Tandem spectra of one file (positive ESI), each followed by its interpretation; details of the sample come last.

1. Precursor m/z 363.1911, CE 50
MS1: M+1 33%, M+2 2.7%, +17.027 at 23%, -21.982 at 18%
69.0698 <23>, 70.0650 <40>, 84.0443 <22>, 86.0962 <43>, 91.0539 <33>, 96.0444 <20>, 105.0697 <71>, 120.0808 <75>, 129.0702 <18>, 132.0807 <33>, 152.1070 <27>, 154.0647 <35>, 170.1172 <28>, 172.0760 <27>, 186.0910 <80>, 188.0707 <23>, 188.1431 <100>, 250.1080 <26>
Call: Best ion formula, uncertain: C19H27N2O5+. Estimated probability 0.82. tR 100 s.
Fragment ions: 69.0698 C5H9+; 70.0650 C4H8N+; 84.0443 C4H6NO+; 86.0962 C5H12N+; 91.0539 C7H7+; 96.0444 C5H6NO+; 105.0697 C8H9+; 120.0808 C8H10N+; 129.0702 C10H9+; 132.0807 C9H10N+; 152.1070 C9H14NO+; 154.0647 C11H8N+; 170.1172 C9H16NO2+; 172.0760 C11H10NO+; 186.0910 C12H12NO+; 188.0707 C11H10NO2+; 188.1431 C13H18N+; 250.1080 C13H16NO4+

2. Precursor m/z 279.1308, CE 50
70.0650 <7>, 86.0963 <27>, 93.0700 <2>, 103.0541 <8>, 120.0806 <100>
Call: Likely formula C12H20N2O4 ([M+Na]+, ion C12H20N2NaO4+). This ion alone may not settle the call. Estimated probability 0.72. The spectrum may be mixed. tR 100 s.
Fragment ions: 70.0650 C4H8N+; 86.0963 C5H12N+; 103.0541 C8H7+; 120.0806 C8H10N+

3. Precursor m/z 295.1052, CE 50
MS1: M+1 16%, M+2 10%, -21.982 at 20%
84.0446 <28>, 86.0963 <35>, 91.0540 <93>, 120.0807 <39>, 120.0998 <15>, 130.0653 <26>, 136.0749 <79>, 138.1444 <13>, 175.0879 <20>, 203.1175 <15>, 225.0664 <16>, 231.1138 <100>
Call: Best ion formula, uncertain: C12H20KN2O4+. This ion alone may not settle the call. Estimated probability 0.79. tR 100 s.
Fragment ions: 84.0446 C4H6NO+; 86.0963 C5H12N+; 91.0540 C7H7+; 120.0807 C8H10N+; 130.0653 C9H8N+; 136.0749 C8H10NO+; 175.0879 C10H16K+; 203.1175 C12H15N2O+ loss of H5KO3

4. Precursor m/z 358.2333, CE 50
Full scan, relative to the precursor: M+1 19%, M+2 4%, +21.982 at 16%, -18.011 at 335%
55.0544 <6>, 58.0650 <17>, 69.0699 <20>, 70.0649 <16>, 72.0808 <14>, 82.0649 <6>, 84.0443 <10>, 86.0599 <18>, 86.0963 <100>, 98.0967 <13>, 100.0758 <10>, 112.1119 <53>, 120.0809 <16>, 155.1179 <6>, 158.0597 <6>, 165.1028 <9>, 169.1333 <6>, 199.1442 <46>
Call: Likely formula C17H31N3O5 ([M+H]+, ion C17H32N3O5+). Estimated probability 0.82. tR 100 s.
Fragment ions: 55.0544 C4H7+; 58.0650 C3H8N+; 69.0699 C5H9+; 70.0649 C4H8N+; 72.0808 C4H10N+; 82.0649 C5H8N+; 84.0443 C4H6NO+; 86.0599 C4H8NO+; 86.0963 C5H12N+; 98.0967 C6H12N+; 100.0758 C5H10NO+; 112.1119 C7H14N+; 120.0809 C8H10N+; 155.1179 C8H15N2O+; 158.0597 C10H8NO+; 165.1028 C9H13N2O+; 169.1333 C9H17N2O+; 199.1442 C10H19N2O2+

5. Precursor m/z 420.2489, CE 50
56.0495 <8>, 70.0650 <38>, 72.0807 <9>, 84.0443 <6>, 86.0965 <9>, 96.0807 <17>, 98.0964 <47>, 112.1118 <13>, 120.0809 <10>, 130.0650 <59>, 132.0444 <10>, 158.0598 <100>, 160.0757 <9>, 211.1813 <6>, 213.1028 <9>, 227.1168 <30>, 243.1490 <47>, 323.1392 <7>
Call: Fragments with one fitting formula: 130.0650 C9H8N+, 120.0809 C8H10N+, 112.1118 C7H14N+, 98.0964 C6H12N+, 96.0807 C6H10N+, 86.0965 C5H12N+, 84.0443 C4H6NO+, 72.0807 C4H10N+, 70.0650 C4H8N+, 56.0495 C3H6N+. Commonly read as 130.0650 (indole methylene), 70.0650 (proline immonium), though other structures fit. Candidate ion formulas, none certain: C22H34N3O5+, score 0.48. The spectrum may be mixed. tR 101 s.

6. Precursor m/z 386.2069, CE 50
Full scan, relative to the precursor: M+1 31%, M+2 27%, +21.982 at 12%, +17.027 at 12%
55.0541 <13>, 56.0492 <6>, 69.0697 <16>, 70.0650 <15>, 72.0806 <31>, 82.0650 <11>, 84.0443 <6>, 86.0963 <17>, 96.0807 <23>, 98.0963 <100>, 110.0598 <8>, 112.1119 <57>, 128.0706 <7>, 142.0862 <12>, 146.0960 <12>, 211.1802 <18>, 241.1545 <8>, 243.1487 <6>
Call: Likely formula C21H27N3O4 ([M+H]+, ion C21H28N3O4+). Estimated probability 0.73. tR 100 s.
Fragment ions: 55.0541 C4H7+; 56.0492 C3H6N+; 69.0697 C5H9+; 70.0650 C4H8N+; 72.0806 C4H10N+; 82.0650 C5H8N+; 84.0443 C4H6NO+; 86.0963 C5H12N+; 96.0807 C6H10N+; 98.0963 C6H12N+; 110.0598 C6H8NO+; 112.1119 C7H14N+; 128.0706 C6H10NO2+; 142.0862 C7H12NO2+; 146.0960 C10H12N+; 211.1802 C12H23N2O+; 241.1545 C12H21N2O3+; 243.1487 C15H19N2O+

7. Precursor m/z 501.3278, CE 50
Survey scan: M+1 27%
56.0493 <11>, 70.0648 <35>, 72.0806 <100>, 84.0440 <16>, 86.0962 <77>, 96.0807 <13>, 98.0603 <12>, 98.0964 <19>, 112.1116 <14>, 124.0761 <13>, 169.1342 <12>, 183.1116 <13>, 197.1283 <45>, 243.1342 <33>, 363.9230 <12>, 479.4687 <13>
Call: Fragments with one fitting formula: 112.1116 C7H14N+, 98.0964 C6H12N+, 98.0603 C5H8NO+, 96.0807 C6H10N+, 86.0962 C5H12N+, 84.0440 C4H6NO+, 72.0806 C4H10N+, 70.0648 C4H8N+, 56.0493 C3H6N+. Commonly read as 86.0962 (leucine or isoleucine immonium), 84.0440 (glutamate or glutamine fragment), 70.0648 (proline immonium), though other structures fit. Candidate ion formulas, none certain: C24H45N4O7+, score 0.46. tR 100 s.

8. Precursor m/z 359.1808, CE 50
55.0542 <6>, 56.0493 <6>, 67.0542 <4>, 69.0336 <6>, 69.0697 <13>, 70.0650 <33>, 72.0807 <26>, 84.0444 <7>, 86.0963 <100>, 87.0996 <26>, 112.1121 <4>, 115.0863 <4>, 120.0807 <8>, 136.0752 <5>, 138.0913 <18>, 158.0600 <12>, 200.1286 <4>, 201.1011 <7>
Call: Likely formula C16H26N2O7 ([M+H]+, ion C16H27N2O7+). Estimated probability 0.81. The spectrum may be mixed. tR 101 s.
Fragment ions: 55.0542 C4H7+; 56.0493 C3H6N+; 67.0542 C5H7+; 69.0336 C4H5O+; 69.0697 C5H9+; 70.0650 C4H8N+; 72.0807 C4H10N+; 84.0444 C4H6NO+; 86.0963 C5H12N+; 112.1121 C7H14N+; 115.0863 C5H11N2O+; 120.0807 C8H10N+; 136.0752 C8H10NO+; 138.0913 C8H12NO+; 158.0600 C10H8NO+; 200.1286 C10H18NO3+

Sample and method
Organism or sample type: Escherichia coli
Instrument: Thermo Orbitrap Exploris 240
Strain: clinical isolate
Treatment: untreated growth control
Time: 2 h
Material: culture supernatant
Sample: sample source: E coli bacteria medium supernatant
Project: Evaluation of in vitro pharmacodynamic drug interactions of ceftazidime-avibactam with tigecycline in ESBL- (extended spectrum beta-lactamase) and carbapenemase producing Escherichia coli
